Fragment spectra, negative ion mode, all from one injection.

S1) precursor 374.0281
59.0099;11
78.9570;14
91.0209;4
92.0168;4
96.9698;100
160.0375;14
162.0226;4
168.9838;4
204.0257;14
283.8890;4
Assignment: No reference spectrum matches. Tentative formulas, best first: C14H13ClNO9- 0.09.

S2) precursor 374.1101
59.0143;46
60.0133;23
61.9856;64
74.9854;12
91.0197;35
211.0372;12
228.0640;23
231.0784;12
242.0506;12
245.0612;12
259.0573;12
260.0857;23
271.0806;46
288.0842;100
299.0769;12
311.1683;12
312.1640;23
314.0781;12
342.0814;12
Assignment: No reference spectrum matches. Formula: undetermined. Precursor loses CH4O to 342.0814. Small ions: 59.0143 C2H3O2-.

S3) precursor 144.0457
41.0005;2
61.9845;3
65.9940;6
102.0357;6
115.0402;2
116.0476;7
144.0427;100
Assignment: Tentative composition C9H6NO-. The call may need more than this one scan.

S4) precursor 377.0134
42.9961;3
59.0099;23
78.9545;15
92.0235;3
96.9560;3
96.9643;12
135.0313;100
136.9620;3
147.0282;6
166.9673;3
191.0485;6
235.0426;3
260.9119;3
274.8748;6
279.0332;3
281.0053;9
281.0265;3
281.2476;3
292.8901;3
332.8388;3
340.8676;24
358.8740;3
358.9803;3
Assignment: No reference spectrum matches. Tentative formulas, best first: C12H13N2O8S2- 0.14.

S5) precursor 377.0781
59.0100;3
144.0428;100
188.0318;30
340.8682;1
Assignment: Tentative composition C20H13N2O6-.
Peak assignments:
- 144.0428 C9H6NO-
- 188.0318 C10H6NO3- loss of C10H7NO3
Structure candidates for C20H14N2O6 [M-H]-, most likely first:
- O=C(C=COc1ccc2ccc(C(=O)O)cc2n1)Nc1cccc(C(=O)O)c1, p=26%
- Cc1ccc(C(=O)C2=NOC3C(=O)N(c4ccc(C(=O)O)cc4)C(=O)C23)cc1, p=5%
- something else, p=69%

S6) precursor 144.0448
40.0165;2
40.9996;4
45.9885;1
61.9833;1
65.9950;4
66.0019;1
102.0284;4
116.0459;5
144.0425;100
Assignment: C9H6NO-; most likely C9H7NO as [M-H]-. No structure assigned.

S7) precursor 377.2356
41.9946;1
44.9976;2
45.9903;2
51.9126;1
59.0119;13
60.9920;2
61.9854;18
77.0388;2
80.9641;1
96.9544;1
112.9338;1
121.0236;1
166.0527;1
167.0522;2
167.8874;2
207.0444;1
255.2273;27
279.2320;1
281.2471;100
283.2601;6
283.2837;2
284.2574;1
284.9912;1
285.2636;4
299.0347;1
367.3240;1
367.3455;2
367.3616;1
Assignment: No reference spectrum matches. Tentative formulas, best first: C22H33O5- 0.18. Small ions: 59.0119 C2H3O2-.

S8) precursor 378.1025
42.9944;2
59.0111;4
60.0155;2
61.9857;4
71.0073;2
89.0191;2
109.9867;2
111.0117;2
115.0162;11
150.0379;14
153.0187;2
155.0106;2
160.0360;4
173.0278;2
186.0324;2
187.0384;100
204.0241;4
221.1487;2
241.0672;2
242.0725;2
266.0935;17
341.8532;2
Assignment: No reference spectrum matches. Tentative formulas, best first: C18H20NO6S- 0.63. Top candidate: [M-H]- of C18H21NO6S. Under C18H20NO6S-: main product ions: 187.0384 C11H7O3-, 150.0379 C4H8NO5-.
